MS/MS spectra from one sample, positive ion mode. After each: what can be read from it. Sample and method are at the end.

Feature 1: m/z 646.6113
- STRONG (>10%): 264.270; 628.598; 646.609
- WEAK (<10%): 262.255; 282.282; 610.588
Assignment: Ion formula C42H80NO3+; adduct and structure open. This scan alone may not settle the call. Retention 7.6 min.

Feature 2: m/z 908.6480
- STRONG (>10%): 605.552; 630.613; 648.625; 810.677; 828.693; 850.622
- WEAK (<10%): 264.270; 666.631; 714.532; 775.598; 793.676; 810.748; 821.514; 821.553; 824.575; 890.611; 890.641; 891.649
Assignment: Ion formula C48H94NO12S+; adduct and structure open. Class: Sphingolipids. Estimated probability 1.00. Retention 7.2 min.
Annotated peaks: 264.270 C18H34N+ | 605.552 C39H73O4+ | 793.676 C45H93O10+ | 828.693 C48H94NO9+ (SO3 lost) | 890.641 C48H92NO11S+ (H2O lost)

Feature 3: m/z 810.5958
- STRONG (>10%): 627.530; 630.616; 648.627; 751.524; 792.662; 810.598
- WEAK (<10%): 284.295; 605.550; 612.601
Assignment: A weak lead: PC 36:1, C44H86NO8P, [M+Na]+. This ion alone may not settle the call. Estimated probability 0.53. Retention 7.7 min.
Annotated peaks: 751.524 C41H77NaO8P+ (C3H9N lost) | 810.598 precursor

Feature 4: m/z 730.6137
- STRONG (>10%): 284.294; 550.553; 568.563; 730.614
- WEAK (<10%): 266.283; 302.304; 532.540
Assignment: Likely the lipid HexCer 36:0;O2 (C42H83NO8, [M+H]+). Estimated probability 0.81. Retention 7.1 min.
Annotated peaks: 284.294 C18H38NO+ | 550.553 C36H72NO2+ | 568.563 C36H74NO3+ | 730.614 precursor

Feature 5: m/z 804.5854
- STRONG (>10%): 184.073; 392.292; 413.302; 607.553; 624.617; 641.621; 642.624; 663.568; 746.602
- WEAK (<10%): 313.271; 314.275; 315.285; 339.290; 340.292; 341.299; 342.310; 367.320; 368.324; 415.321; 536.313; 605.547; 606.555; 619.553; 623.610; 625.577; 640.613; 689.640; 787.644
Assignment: Ion formula probably C47H83NO7P+. Class: Glycerophospholipids. Estimated probability 0.80. Retention 7.7 min.
Annotated peaks: 184.073 C5H15NO4P+ | 339.290 C21H39O3+ | 392.292 C20H43NO4P+ | 413.302 C20H46O6P+ | 415.321 C27H43O3+ | 536.313 C29H47NO6P+ | 606.555 C35H77NO4P+ | 623.610 C44H79O+ | 624.617 C44H80O+• | 641.621 C44H81O2+

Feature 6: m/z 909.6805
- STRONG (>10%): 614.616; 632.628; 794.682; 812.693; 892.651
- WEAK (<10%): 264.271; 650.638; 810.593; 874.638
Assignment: Ion formula C48H97N2O11S+; adduct and structure open. Retention 7.3 min.

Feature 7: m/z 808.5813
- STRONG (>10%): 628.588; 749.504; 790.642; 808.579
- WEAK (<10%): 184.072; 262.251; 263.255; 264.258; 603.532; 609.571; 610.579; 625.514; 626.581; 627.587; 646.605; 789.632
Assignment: Ion formula probably C44H84NNaO8P+. Retention 7.1 min.

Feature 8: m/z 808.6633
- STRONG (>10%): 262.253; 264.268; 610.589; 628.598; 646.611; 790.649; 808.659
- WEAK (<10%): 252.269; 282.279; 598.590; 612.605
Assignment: Ion formula C48H90NO8+; adduct and structure open. Class: Sphingolipids. Estimated probability 1.00. Retention 7.5 min.
Annotated peaks: 262.253 C18H32N+ | 264.268 C18H34N+ | 282.279 C18H36NO+ | 646.611 C42H80NO3+ | 808.659 precursor

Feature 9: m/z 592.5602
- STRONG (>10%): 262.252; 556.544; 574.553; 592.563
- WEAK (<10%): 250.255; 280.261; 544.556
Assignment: A weak lead: Cer 38:2;O2, C38H73NO3, [M+H]+. Estimated probability 0.59. Retention 7.7 min.
Annotated peaks: 250.255 C17H32N+ | 262.252 C18H32N+ | 556.544 C38H70NO+ (2 H2O lost) | 574.553 C38H72NO2+ (H2O lost) | 592.563 precursor

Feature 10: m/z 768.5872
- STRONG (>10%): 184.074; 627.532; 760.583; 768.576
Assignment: C44H83NO7P+; most likely C44H82NO7P as [M+H]+. No structure assigned. Estimated probability 0.74. Retention 6.8 min.
Annotated peaks: 184.074 C5H15NO4P+ | 627.532 C41H71O4+

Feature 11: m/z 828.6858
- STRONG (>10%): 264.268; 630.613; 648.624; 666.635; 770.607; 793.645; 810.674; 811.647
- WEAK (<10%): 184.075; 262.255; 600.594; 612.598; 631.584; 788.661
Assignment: Ion formula C48H94NO9+; adduct and structure open. Estimated probability 0.98. Retention 7.2 min.
Annotated peaks: 262.255 C18H32N+ | 264.268 C18H34N+ | 630.613 C46H78+• | 631.584 C38H79O6+ | 648.624 C46H80O+• | 666.635 C46H82O2+• | 788.661 C45H90NO9+ (C3H4 lost)

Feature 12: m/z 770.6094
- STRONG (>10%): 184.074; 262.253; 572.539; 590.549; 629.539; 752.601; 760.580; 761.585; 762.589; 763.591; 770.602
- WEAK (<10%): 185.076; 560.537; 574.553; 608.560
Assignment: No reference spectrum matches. Formula: undetermined. Mass differences fit H2O to 752.601, C6H12O6 to 590.549. Retention 6.8 min.

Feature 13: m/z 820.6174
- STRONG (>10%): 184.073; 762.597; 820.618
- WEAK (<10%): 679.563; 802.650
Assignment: Likely the lipid PC O-40:6 (C48H86NO7P, [M+H]+). Estimated probability 0.83. Retention 7.4 min.
Annotated peaks: 184.073 C5H15NO4P+ | 762.597 C46H83O6P+• | 820.618 precursor

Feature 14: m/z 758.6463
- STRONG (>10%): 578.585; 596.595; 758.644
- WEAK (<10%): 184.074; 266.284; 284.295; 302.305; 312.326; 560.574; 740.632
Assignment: Likely the lipid HexCer 38:0;O2 (C44H87NO8, [M+H]+). Estimated probability 0.85. Retention 7.6 min.
Annotated peaks: 284.295 C18H38NO+ | 312.326 C20H42NO+ | 560.574 C38H74NO+ | 578.585 C38H76NO2+ | 596.595 C38H78NO3+ | 758.644 precursor

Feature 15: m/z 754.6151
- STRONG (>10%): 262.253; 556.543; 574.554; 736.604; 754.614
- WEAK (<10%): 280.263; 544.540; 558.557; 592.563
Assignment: A weak lead: HexCer 38:2;O2, C44H83NO8, [M+H]+. Estimated probability 0.65. Retention 7.0 min.
Annotated peaks: 262.253 C18H32N+ | 280.263 C18H34NO+ | 574.554 C38H72NO2+ | 592.563 C38H74NO3+ | 736.604 C44H82NO7+ (H2O lost) | 754.614 precursor

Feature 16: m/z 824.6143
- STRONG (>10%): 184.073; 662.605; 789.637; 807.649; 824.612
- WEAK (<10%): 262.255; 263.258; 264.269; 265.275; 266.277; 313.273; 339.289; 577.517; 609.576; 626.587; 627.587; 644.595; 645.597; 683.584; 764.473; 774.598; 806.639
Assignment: Ion formula probably C47H87NO8P+. This scan alone may not settle the call. Retention 7.2 min.

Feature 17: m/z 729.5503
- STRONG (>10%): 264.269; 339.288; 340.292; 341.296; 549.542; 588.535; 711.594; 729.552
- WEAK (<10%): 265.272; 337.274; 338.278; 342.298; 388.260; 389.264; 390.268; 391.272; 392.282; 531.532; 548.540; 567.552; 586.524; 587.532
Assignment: Ion formula C40H78N2O7P+; adduct and structure open. This ion alone may not settle the call. Retention 7.0 min.

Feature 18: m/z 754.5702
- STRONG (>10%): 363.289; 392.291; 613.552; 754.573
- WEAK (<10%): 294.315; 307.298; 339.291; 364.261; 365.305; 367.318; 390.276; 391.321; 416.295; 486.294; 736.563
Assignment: A weak lead: PE O-38:4, C43H80NO7P, [M+H]+. Estimated probability 0.59. Retention 7.7 min.
Annotated peaks: 307.298 C21H39O+ | 339.291 C21H39O3+ | 363.289 C23H39O3+ | 365.305 C23H41O3+ | 390.276 C20H41NO4P+ | 391.321 C25H43O3+ | 392.291 C20H43NO4P+ | 416.295 C22H43NO4P+ | 613.552 C41H73O3+ | 736.563 C43H79NO6P+ (H2O lost) | 754.573 precursor

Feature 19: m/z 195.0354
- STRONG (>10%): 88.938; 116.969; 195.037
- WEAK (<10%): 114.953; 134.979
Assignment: Likely inorganic or metal-containing ion. Estimated probability 0.80. Retention 7.2 min.

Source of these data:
Organism or sample type: Mus musculus
Genotype: db/+ heterozygote
Treatment: high-fat diet (54% kcal lard)
Method: QTOF positive mode
Strain: BL6 (C57BL/6J)
Time: 36 weeks of age
Material: sciatic nerve
Data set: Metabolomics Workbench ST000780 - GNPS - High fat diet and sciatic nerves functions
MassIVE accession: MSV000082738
